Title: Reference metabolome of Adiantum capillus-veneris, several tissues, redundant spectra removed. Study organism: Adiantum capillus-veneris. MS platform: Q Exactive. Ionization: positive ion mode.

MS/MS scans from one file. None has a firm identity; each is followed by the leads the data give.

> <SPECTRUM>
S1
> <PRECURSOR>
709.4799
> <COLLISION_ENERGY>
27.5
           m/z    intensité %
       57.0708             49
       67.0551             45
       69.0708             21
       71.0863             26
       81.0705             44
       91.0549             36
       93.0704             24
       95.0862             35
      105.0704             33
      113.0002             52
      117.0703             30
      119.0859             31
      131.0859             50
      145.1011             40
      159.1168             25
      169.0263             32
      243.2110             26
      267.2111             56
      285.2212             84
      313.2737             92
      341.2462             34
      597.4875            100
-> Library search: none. Ranked ion formulas (unconfirmed): C40H70O8P+ (score 0.58, explains 86%). If right, neutral C40H69O8P, [M+H]+. Small ions: 145.1011 C11H13+, 131.0859 C10H11+, 81.0705 C6H9+.

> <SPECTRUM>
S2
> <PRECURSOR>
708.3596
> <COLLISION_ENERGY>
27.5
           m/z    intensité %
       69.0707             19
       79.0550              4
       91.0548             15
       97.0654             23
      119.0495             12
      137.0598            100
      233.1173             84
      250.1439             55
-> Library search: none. Ranked ion formulas (unconfirmed): C36H54NO13+ (score 0.62, explains 78%). If right, neutral C36H50O13, [M+NH4]+. Small ions: 97.0654 C6H9O+, 91.0548 C7H7+. Commonly read as 91.0548 (benzyl or tropylium), though other structures fit.

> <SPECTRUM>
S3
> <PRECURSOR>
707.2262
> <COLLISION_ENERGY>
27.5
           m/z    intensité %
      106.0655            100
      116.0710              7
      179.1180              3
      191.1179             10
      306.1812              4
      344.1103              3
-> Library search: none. No confident formula. Small ions: 116.0710 C5H10NO2+, 106.0655 C7H8N+.

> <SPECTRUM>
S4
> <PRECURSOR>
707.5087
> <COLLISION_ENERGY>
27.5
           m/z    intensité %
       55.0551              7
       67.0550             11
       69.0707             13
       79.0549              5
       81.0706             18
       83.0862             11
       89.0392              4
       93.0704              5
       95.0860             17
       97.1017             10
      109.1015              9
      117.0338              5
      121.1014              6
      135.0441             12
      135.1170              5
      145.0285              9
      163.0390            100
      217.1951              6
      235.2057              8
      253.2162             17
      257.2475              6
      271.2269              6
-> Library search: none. No confident formula. Small ions: 95.0860 C7H11+, 83.0862 C6H11+, 81.0706 C6H9+.

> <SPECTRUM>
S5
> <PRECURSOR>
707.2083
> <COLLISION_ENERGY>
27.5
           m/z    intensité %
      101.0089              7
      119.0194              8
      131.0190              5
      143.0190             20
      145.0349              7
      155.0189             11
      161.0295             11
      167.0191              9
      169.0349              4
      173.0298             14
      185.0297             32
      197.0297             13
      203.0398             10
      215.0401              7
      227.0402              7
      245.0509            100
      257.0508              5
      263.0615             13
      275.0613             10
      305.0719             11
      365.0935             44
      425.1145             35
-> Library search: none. Ranked ion formulas (unconfirmed): C35H35N2O14+ (score 0.18, explains 85%).

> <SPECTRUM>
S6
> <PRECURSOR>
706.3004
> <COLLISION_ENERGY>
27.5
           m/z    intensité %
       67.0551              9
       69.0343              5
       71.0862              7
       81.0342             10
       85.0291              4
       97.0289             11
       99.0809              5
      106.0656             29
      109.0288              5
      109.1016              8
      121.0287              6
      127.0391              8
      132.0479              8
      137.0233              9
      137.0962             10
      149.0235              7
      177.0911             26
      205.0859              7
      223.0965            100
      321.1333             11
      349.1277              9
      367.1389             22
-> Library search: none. Ranked ion formulas (unconfirmed): C42H44NO9+ (score 0.23, explains 84%); C34H48N3O11S+ (score 0.12, explains 92%). Small ions: 137.0962 C9H13O+, 106.0656 C7H8N+, 97.0289 C5H5O2+.

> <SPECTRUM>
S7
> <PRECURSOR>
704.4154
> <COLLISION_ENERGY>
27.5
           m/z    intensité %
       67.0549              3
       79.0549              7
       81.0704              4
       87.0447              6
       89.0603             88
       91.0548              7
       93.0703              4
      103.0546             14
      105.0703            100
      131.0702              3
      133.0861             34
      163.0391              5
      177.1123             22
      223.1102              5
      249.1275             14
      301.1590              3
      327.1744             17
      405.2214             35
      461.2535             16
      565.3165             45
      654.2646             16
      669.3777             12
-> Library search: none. No confident formula. Small ions: 133.0861 C6H13O3+, 105.0703 C8H9+, 89.0603 C4H9O2+. Commonly read as 133.0861 (polyethylene glycol unit), 89.0603 (polyethylene glycol unit), though other structures fit.

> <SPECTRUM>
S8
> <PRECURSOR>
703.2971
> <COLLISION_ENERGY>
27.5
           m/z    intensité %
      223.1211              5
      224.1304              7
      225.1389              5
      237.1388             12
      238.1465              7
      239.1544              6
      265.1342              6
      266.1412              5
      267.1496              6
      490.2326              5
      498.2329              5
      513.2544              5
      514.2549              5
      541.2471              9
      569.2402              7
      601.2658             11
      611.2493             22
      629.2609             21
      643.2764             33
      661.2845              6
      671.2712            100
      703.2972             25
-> Tentative composition C37H43N4O10+. Estimated probability 0.61.

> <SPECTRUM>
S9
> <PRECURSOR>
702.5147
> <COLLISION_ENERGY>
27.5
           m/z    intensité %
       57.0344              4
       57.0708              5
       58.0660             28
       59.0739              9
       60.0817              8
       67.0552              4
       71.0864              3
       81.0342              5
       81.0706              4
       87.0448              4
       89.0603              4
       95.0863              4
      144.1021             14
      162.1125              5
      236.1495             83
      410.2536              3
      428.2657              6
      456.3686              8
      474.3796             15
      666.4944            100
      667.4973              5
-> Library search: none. Ranked ion formulas (unconfirmed): C38H72NO10+ (score 0.64, explains 58%). Assuming C38H72NO10+: fragment formulas: 666.4944 C38H68NO8+, 474.3796 C26H52NO6+, 236.1495 C10H22NO5+, 58.0660 C3H8N+. Precursor loses 2 H2O to 666.4944.

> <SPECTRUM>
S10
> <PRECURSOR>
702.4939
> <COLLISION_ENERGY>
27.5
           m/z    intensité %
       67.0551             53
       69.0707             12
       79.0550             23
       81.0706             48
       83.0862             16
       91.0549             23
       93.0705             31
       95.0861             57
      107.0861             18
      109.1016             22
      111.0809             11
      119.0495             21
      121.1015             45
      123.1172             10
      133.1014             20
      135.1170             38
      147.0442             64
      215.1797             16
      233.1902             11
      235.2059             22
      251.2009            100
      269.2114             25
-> Peaks explained: 251.2009 C16H27O2+, 147.0442 C9H7O2+, 95.0861 C7H11+. Tentative composition C41H68NO8+. Estimated probability 0.78.

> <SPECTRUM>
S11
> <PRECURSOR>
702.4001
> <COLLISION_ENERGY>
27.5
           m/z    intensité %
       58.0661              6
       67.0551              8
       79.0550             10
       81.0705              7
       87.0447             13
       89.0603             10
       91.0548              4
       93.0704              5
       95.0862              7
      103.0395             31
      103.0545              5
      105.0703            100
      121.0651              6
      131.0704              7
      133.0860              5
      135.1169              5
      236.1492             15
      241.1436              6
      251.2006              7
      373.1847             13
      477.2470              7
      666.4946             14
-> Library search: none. No confident formula. Small ions: 105.0703 C8H9+, 103.0395 C4H7O3+, 87.0447 C4H7O2+.

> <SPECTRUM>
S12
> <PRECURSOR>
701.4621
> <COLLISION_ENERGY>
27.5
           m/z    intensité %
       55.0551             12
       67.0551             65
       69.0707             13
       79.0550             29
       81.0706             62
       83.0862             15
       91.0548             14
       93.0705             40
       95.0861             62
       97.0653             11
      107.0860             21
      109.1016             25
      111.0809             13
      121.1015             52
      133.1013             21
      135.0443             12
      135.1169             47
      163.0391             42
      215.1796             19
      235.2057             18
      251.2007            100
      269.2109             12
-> Peaks explained: 251.2007 C16H27O2+, 95.0861 C7H11+, 67.0551 C5H7+. Tentative composition C41H65O9+. Estimated probability 0.67.

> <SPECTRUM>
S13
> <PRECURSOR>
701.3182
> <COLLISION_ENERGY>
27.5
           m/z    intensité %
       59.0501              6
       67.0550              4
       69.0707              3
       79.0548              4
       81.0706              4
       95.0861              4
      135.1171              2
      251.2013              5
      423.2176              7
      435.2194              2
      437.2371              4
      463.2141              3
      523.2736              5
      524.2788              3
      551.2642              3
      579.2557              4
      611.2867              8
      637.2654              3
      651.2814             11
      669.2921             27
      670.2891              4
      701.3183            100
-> C38H45N4O9+; most likely C38H44N4O9 as [M+H]+. No structure assigned. Estimated probability 0.73.

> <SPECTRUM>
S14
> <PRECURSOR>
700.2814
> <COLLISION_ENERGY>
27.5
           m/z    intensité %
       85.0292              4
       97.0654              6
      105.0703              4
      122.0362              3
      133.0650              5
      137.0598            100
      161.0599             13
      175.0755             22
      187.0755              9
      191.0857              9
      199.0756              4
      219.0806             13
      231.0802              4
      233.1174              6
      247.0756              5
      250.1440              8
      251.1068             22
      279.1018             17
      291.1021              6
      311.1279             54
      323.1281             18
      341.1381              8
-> Tentatively COc1cc(C2Oc3c(OC)cc(C=CCOC4OC(CO)C(O)C(O)C4O)cc3C2CO)ccc1OC1OC(CO)C(O)C(O)C1O or a related isomer (C32H42O16, [M+NH4]+). Likely class: 2-arylbenzofuran flavonoids. Estimated probability 0.52.

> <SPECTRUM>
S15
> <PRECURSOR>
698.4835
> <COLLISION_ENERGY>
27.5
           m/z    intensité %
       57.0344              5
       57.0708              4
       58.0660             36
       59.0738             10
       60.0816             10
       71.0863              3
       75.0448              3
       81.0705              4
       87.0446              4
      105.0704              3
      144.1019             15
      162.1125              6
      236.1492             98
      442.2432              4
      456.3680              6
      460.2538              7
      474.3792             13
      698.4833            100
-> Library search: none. No confident formula. Small ions: 162.1125 C7H16NO3+, 144.1019 C7H14NO2+.
